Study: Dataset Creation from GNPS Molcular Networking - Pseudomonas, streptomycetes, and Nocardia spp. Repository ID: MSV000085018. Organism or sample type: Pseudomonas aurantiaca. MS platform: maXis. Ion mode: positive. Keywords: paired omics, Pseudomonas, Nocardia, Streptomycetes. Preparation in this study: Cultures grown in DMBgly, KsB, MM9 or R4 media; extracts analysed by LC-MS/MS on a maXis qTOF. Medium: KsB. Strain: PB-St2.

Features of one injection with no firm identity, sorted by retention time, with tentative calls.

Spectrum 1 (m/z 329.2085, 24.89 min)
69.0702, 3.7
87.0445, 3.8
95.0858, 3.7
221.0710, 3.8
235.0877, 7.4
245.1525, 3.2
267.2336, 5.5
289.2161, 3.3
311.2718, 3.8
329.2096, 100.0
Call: Composition C19H30NaO3+; not identified further. This ion alone may not settle the call.

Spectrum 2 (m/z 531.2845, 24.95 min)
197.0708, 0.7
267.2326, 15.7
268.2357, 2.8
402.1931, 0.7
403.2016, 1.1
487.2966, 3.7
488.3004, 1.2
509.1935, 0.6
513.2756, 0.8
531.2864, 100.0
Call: Losses from the precursor: CO2 to 487.2966. Candidate ion formulas, none certain: C32H39N2O5+, score 0.88. The first would be C32H38N2O5 as [M+H]+. Assuming C32H39N2O5+: main product ions: 513.2756 C32H37N2O4+, 487.2966 C31H39N2O3+, 403.2016 C25H27N2O3+, 267.2326 C17H31O2+, 197.0708 C12H9N2O+.

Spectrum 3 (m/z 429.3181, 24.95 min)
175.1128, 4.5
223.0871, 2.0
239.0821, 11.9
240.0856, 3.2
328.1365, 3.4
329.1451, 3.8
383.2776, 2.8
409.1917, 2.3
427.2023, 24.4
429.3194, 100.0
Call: Losses from the precursor: C2H6O to 383.2776.

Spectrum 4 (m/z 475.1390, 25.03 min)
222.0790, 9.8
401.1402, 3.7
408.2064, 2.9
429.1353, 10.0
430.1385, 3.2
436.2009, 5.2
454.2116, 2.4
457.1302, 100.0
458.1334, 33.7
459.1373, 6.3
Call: Losses from the precursor: H2O to 457.1302, CH2O2 to 429.1353.

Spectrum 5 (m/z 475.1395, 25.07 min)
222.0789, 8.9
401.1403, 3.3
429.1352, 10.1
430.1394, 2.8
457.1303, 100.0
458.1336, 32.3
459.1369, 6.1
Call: Losses from the precursor: H2O to 457.1303, CH2O2 to 429.1352.

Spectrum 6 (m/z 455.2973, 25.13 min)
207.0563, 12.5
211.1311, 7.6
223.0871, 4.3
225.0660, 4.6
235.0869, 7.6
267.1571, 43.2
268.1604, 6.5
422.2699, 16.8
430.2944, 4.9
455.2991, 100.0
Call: C23H44NaO7+; most likely C23H44O7 as [M+Na]+. No structure assigned.

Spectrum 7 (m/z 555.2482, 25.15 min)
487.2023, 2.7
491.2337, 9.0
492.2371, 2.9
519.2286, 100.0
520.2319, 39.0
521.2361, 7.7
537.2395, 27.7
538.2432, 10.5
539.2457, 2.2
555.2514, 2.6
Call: Losses from the precursor: H2O to 537.2395, 2 H2O to 519.2286.

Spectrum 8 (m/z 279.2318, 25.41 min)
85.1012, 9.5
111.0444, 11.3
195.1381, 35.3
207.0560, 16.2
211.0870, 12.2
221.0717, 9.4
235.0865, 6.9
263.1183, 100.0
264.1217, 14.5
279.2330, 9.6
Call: C18H31O2+; most likely C18H30O2 as [M+H]+. No structure assigned. Much of the strong signal is not assigned to this ion.

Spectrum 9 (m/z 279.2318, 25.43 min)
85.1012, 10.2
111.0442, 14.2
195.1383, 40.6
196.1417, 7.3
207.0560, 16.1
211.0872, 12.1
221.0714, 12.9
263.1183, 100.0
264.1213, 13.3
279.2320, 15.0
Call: C18H31O2+; most likely C18H30O2 as [M+H]+. No structure assigned. Much of the strong signal is not assigned to this ion.

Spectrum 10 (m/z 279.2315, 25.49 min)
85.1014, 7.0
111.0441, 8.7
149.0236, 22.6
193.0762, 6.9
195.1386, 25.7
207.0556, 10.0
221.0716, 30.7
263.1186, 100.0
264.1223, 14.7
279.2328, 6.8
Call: C18H31O2+; most likely C18H30O2 as [M+H]+. No structure assigned. Much of the strong signal is not assigned to this ion.

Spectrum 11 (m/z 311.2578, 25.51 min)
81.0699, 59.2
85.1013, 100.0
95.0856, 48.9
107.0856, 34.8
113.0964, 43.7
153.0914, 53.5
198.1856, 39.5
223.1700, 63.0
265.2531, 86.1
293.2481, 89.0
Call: Composition C19H35O3+; not identified further. A better scan would help confirm this. Estimated probability 0.95.
Annotated peaks: 81.0699 = C6H9+ | 85.1013 = C6H13+ | 95.0856 = C7H11+ | 107.0856 = C8H11+ | 113.0964 = C7H13O+ | 153.0914 = C9H13O2+ | 223.1700 = C14H23O2+ (loss of C5H12O) | 265.2531 = C18H33O+ (loss of CH2O2) | 293.2481 = C19H33O2+ (loss of H2O)

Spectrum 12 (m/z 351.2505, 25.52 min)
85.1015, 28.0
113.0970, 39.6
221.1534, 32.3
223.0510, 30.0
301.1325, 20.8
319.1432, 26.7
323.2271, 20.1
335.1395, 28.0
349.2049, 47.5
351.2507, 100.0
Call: Small ions: 85.1015 C6H13+.

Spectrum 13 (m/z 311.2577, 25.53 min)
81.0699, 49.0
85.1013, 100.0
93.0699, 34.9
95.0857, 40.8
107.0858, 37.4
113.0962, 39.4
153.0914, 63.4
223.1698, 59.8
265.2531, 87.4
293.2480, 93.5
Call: Composition C19H35O3+; not identified further. A better scan would help confirm this. Estimated probability 0.96.
Annotated peaks: 81.0699 = C6H9+ | 85.1013 = C6H13+ | 93.0699 = C7H9+ | 95.0857 = C7H11+ | 107.0858 = C8H11+ | 113.0962 = C7H13O+ | 153.0914 = C9H13O2+ | 223.1698 = C14H23O2+ (loss of C5H12O) | 265.2531 = C18H33O+ (loss of CH2O2) | 293.2480 = C19H33O2+ (loss of H2O)

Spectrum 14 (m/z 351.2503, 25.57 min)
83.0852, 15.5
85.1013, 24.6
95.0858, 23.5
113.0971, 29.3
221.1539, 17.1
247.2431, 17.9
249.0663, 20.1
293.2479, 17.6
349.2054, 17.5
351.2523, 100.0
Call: Small ions: 95.0858 C7H11+, 85.1013 C6H13+, 83.0852 C6H11+.

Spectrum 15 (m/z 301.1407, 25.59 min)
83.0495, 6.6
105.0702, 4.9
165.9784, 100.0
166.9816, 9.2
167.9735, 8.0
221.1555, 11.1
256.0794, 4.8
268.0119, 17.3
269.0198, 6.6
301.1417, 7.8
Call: Best ion formula, uncertain: C16H22NaO4+. A better scan would help confirm this.

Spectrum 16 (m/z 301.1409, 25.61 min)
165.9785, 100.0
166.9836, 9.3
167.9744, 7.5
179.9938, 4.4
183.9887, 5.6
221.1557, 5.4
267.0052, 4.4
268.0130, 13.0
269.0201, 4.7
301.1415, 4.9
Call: Best ion formula, uncertain: C16H22NaO4+. A better scan would help confirm this.

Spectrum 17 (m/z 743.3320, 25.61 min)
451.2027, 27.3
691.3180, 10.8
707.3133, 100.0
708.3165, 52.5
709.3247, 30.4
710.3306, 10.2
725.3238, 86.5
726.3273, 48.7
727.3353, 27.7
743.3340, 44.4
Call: Losses from the precursor: H2O to 725.3238, 2 H2O to 707.3133. Candidate ion formulas, none certain: C43H48N2NaO8+, score 0.24.

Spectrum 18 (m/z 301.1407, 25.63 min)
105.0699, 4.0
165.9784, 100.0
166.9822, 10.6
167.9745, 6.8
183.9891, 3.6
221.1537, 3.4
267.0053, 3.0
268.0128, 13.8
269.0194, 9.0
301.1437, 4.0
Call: Best ion formula, uncertain: C16H22NaO4+. A better scan would help confirm this.

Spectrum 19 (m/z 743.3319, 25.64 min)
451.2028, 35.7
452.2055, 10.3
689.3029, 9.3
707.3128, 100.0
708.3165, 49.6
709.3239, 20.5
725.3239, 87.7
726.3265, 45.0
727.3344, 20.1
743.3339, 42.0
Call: Losses from the precursor: H2O to 725.3239, 2 H2O to 707.3128.

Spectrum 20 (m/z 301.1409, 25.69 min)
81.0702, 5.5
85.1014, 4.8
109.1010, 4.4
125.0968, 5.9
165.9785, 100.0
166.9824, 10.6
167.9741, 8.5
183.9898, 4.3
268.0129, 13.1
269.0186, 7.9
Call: Best ion formula, uncertain: C16H22NaO4+. A better scan would help confirm this.

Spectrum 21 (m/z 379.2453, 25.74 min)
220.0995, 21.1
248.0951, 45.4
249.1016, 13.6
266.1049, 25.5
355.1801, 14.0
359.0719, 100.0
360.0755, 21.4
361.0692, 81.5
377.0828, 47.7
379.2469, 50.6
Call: Not annotated.

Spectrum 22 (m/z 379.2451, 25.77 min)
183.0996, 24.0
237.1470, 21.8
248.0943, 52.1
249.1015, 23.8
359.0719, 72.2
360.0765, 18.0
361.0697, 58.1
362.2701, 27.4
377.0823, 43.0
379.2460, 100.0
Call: No annotation.

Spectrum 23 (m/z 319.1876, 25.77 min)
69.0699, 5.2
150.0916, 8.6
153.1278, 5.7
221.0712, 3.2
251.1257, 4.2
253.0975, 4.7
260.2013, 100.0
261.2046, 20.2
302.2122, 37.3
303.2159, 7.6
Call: Small ions: 153.1278 C10H17O+, 69.0699 C5H9+.

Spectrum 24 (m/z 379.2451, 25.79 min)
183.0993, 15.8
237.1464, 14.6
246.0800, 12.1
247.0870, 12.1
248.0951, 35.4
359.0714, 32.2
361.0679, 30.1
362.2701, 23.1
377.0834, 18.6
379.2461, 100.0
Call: No annotation.

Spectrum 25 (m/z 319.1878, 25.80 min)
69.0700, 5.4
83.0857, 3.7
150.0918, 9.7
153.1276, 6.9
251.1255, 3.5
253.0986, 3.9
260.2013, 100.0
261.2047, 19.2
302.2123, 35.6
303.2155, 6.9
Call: Small ions: 153.1276 C10H17O+, 69.0700 C5H9+.

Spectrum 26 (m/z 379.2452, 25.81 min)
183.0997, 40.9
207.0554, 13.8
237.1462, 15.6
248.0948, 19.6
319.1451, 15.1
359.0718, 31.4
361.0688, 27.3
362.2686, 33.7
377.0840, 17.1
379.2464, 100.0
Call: No confident match or formula.

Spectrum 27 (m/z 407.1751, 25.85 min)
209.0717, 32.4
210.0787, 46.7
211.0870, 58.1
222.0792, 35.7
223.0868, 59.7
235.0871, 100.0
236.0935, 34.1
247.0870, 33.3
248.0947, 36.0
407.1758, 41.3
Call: Candidate ion formulas, none certain: C27H23N2O2+, score 0.51. The first would be C27H22N2O2 as [M+H]+. Assuming C27H23N2O2+: fragment formulas: 247.0870 C16H11N2O+, 235.0871 C15H11N2O+, 223.0868 C14H11N2O+, 211.0870 C13H11N2O+, 209.0717 C13H9N2O+.

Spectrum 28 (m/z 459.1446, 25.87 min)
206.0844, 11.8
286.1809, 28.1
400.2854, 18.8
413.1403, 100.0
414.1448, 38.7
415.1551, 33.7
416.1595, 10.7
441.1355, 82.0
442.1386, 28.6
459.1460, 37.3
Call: Losses from the precursor: H2O to 441.1355, CO2 to 415.1551, CH2O2 to 413.1403.

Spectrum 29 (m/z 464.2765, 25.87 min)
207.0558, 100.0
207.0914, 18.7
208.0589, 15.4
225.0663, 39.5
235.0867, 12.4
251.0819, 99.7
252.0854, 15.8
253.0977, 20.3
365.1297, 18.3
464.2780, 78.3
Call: Composition C27H39NNaO4+; not identified further. This ion alone may not settle the call.

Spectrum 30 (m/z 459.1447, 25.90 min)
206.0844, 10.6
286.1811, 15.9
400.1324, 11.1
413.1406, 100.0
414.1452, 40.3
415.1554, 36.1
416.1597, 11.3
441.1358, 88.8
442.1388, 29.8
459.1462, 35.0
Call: Losses from the precursor: H2O to 441.1358, CO2 to 415.1554, CH2O2 to 413.1406.

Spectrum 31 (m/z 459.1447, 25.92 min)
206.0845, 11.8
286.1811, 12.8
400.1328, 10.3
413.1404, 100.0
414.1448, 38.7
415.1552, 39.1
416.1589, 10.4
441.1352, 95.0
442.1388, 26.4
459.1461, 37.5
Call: Losses from the precursor: H2O to 441.1352, CO2 to 415.1552, CH2O2 to 413.1404.

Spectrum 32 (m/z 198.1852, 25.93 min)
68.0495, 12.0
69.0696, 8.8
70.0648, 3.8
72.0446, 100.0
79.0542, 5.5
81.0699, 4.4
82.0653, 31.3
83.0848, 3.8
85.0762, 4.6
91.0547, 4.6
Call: Tentatively (NE)-N-[(Z)-dodec-2-enylidene]hydroxylamine, CCCCCCCCCC=CC=NO or a related isomer (C12H23NO, [M+H]+). Estimated probability 0.58.
Annotated peaks: 68.0495 = C4H6N+ | 69.0696 = C5H9+ | 72.0446 = C3H6NO+ | 79.0542 = C6H7+ | 81.0699 = C6H9+ | 82.0653 = C5H8N+ | 91.0547 = C7H7+
Ranked candidates for C12H23NO [M+H]+: 0.58 (NE)-N-[(Z)-dodec-2-enylidene]hydroxylamine, CCCCCCCCCC=CC=NO | 0.42 something else

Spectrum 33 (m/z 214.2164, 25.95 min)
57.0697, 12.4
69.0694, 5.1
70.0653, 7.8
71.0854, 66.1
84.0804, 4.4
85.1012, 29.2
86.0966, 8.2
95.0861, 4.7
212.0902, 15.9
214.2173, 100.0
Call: Best ion formula, uncertain: C13H28NO+. Estimated probability 0.84.
Annotated peaks: 57.0697 = C4H9+ | 69.0694 = C5H9+ | 70.0653 = C4H8N+ | 71.0854 = C5H11+ | 84.0804 = C5H10N+ | 85.1012 = C6H13+ | 86.0966 = C5H12N+ | 95.0861 = C7H11+ | 214.2173 = precursor

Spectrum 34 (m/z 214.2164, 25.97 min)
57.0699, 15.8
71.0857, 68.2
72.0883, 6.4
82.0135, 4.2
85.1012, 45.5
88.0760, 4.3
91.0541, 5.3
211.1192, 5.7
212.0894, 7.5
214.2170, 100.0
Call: Best ion formula, uncertain: C13H28NO+. A better scan would help confirm this. Estimated probability 0.83.
Annotated peaks: 57.0699 = C4H9+ | 71.0857 = C5H11+ | 85.1012 = C6H13+ | 88.0760 = C4H10NO+ | 214.2170 = precursor
